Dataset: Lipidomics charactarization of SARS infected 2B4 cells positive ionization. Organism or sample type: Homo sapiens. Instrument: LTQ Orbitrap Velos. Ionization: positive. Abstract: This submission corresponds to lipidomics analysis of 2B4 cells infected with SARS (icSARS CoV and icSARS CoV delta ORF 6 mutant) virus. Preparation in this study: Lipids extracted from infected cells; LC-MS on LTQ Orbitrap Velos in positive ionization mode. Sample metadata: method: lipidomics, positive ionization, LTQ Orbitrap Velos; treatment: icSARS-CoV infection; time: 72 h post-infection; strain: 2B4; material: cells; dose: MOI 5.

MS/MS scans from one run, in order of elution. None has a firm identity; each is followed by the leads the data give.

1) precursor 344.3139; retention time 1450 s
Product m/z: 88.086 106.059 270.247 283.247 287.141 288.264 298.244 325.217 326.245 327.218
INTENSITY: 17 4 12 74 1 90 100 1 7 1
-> The ion is C20H42NO3+. Much of the strong signal is not assigned to this ion.

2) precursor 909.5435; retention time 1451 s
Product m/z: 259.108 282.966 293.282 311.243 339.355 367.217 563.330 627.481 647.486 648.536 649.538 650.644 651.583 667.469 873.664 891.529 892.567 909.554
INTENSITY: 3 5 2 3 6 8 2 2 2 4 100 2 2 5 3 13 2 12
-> Ion C49H82O13P+, likely [M+H]+ of C49H81O13P; structure open. A better scan would help confirm this.
Peak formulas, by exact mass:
- 909.554 C49H82O13P+ precursor
- 667.469 C38H68O7P+
- 649.538 C40H73O6+

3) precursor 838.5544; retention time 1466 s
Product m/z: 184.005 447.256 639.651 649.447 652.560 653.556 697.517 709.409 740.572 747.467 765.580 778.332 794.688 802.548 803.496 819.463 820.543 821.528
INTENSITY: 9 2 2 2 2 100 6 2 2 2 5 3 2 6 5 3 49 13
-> Probably PS 40:5, C46H80NO10P, as [M+H]+.
Peak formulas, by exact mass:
- 821.528 C46H78O10P+
- 820.543 C46H79NO9P+

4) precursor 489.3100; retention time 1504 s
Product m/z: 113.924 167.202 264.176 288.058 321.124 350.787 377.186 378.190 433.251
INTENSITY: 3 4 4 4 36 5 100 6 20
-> Ion C29H46O4P+, likely [M+H]+ of C29H45O4P; structure open. Likely class: Organic phosphoric acids and derivatives. A better scan would help confirm this.
Structure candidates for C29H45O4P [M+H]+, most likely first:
- bis(2,4-ditert-butylphenyl) methyl phosphate, COP(=O)(Oc1ccc(C(C)(C)C)cc1C(C)(C)C)Oc1ccc(C(C)(C)C)cc1C(C)(C)C (30%)
- Cc1cc(C(C)(C)C)c(OP(=O)(O)Oc2ccc(C(C)(C)C)cc2C(C)(C)C)c(C(C)(C)C)c1 (in silico) (7%)
- not listed (63%)
Peak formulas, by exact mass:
- 377.186 C21H30O4P+
- 321.124 C17H22O4P+

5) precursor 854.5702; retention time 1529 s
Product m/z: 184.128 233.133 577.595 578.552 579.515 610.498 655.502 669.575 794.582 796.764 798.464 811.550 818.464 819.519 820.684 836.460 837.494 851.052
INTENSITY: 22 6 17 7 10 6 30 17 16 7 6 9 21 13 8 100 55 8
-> Ion formula probably C43H85NO13P+. A better scan would help confirm this. Much of the strong signal is not assigned to this ion.

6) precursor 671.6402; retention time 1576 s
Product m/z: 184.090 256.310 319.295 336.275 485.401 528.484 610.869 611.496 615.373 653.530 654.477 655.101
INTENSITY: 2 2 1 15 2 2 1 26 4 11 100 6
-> Ion formula probably C44H83N2O2+. Another ion of the same compound would help confirm this. Much of the strong signal is not assigned to this ion.

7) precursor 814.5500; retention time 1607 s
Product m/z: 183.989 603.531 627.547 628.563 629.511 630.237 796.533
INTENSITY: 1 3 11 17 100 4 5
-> Tentatively the lipid PS 36:0 (C42H82NO10P, [M+Na]+). Another ion of the same compound would help confirm this.
Peak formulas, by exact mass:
- 629.511 C40H69O5+

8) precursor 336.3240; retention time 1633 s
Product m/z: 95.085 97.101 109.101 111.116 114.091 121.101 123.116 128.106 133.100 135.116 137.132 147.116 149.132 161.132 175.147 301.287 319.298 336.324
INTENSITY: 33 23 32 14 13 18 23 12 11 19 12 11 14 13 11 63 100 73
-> Tentatively the lipid FA 22:2 amide (C22H41NO, [M+H]+).
Peak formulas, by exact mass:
- 336.324 C22H42NO+ precursor
- 319.298 C22H39O+
- 301.287 C22H37+
- 175.147 C13H19+
- 161.132 C12H17+
- 149.132 C11H17+
- 147.116 C11H15+
- 137.132 C10H17+
- 135.116 C10H15+
- 133.100 C10H13+
- 128.106 C7H14NO+
- 123.116 C9H15+
- 121.101 C9H13+
- 114.091 C6H12NO+
- 111.116 C8H15+
- 109.101 C8H13+
- 97.101 C7H13+
- 95.085 C7H11+

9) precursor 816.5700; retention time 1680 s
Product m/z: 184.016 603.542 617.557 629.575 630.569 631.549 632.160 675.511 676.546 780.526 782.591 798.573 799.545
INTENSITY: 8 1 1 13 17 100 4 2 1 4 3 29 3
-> Probably PS 38:2, C44H82NO10P, as [M+H]+. A better scan would help confirm this.
Peak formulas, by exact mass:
- 631.549 C37H75O7+

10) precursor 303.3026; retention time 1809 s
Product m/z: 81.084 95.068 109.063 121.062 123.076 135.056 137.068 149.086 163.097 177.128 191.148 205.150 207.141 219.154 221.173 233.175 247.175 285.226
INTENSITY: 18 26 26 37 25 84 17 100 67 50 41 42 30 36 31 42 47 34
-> Ion formula probably C22H39+. Another ion of the same compound would help confirm this. Much of the strong signal is not assigned to this ion.

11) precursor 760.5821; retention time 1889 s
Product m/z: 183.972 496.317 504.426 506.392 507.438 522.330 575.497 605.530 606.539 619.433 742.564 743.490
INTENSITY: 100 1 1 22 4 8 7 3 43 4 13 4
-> Ion formula probably C42H83NO8P+. A better scan would help confirm this.

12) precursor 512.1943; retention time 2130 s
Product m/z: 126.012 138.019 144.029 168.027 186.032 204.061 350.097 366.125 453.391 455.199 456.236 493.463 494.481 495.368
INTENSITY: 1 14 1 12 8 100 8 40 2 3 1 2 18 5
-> [M+H-H2O]+ of C20H35NO15; a weak lead is globo-H, CC(=O)NC1C(O)OC(CO)C(O)C1OC1OC(CO)C(O)C(O)C1OC1OC(C)C(O)C(O)C1O or something close to it. Likely class: Organooxygen compounds. A better scan would help confirm this.
Structure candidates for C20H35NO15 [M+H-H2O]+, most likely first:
- globo-H, CC(=O)NC1C(O)OC(CO)C(O)C1OC1OC(CO)C(O)C(O)C1OC1OC(C)C(O)C(O)C1O (28%)
- Glycan Le-X Trisaccharide, CC(=O)NC1C(O)OC(CO)C(OC2OC(CO)C(O)C(O)C2O)C1OC1OC(C)C(O)C(O)C1O (7%)
- Glycan Le-A Trisaccharide, CC(=O)NC1C(O)OC(CO)C(OC2OC(C)C(O)C(O)C2O)C1OC1OC(CO)C(O)C(O)C1O (5%)
- not listed (60%)

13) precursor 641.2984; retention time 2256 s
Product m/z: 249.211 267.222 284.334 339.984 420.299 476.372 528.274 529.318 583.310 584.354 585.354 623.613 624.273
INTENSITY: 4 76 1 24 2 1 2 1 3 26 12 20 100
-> Losses from the precursor: NH3 to 624.273. Formula candidates: C36H44F3N2O3S+ (score 0.14, explains 63%).

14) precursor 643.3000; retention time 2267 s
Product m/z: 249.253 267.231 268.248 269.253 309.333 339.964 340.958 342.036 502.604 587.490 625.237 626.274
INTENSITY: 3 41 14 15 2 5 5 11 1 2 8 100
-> Losses from the precursor: NH3 to 626.274. Formula candidates: C25H47N4O15+ (score 0.36, explains 70%).

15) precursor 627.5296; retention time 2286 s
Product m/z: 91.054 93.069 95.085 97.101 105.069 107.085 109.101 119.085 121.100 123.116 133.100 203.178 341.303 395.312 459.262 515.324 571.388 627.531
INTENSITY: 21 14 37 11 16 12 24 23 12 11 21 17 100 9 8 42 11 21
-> Ion formula probably C41H71O4+.
Peak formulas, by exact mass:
- 627.531 C41H71O4+ precursor
- 395.312 C24H43O4+
- 341.303 C21H41O3+
- 203.178 C15H23+
- 133.100 C10H13+
- 123.116 C9H15+
- 121.100 C9H13+
- 119.085 C9H11+
- 109.101 C8H13+
- 107.085 C8H11+
- 105.069 C8H9+
- 97.101 C7H13+
- 95.085 C7H11+
- 93.069 C7H9+
- 91.054 C7H7+

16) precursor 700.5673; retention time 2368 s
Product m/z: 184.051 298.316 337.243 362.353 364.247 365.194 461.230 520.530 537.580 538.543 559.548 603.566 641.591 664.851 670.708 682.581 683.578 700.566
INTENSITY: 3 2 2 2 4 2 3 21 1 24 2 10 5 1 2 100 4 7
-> Ion formula probably C40H78NO8+. Another ion of the same compound would help confirm this. Much of the strong signal is not assigned to this ion.

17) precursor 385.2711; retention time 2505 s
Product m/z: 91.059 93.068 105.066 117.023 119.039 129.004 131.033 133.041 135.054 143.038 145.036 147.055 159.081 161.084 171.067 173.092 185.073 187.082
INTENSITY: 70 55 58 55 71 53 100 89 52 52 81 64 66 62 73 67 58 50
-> Ion formula probably C25H37O3+. A better scan would help confirm this. Much of the strong signal is not assigned to this ion.

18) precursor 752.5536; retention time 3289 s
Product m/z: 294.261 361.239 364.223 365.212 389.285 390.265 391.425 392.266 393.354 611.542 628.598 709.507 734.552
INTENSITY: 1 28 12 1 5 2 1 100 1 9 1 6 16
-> Tentatively the lipid PE O-38:5 (C43H78NO7P, [M+H]+).
Peak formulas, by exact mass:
- 364.223 C17H35NO5P+
- 361.239 C25H31NO+•

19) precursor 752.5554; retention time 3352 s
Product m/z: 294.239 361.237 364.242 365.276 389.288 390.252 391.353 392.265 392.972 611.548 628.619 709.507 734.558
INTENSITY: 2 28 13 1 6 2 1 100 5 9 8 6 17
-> Ion formula probably C43H79NO7P+.
Peak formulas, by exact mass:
- 611.548 C38H76O3P+

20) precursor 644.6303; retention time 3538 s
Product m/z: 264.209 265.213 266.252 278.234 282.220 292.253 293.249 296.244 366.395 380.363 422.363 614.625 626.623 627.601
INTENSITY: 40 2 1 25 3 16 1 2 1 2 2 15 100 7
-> Ion formula probably C43H82NO2+.

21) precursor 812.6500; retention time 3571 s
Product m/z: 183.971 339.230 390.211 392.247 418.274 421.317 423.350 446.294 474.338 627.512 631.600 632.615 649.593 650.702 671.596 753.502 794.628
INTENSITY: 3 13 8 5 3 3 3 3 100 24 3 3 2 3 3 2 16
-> Ion formula probably C47H91NO7P+. A better scan would help confirm this.

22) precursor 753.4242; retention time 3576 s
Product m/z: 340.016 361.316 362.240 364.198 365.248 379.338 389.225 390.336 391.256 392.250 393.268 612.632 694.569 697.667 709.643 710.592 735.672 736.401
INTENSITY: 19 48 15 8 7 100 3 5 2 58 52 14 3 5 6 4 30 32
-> Formula candidates: C34H65N4O12S+ (score 0.09, explains 74%).

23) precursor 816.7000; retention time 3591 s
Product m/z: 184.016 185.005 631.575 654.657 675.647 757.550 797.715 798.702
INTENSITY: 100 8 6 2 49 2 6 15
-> Ion formula probably C47H96N2O6P+. The selected precursor is its M+1 isotope peak.

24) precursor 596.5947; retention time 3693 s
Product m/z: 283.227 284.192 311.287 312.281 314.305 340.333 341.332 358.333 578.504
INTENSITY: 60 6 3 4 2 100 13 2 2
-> Ion formula probably C38H78NO3+.

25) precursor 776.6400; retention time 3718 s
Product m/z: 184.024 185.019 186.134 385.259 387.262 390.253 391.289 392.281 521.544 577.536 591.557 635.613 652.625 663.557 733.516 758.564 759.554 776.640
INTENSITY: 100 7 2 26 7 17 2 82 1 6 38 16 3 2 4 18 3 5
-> Ion formula probably C44H89NO7P+. The selected precursor is its M+2 isotope peak.
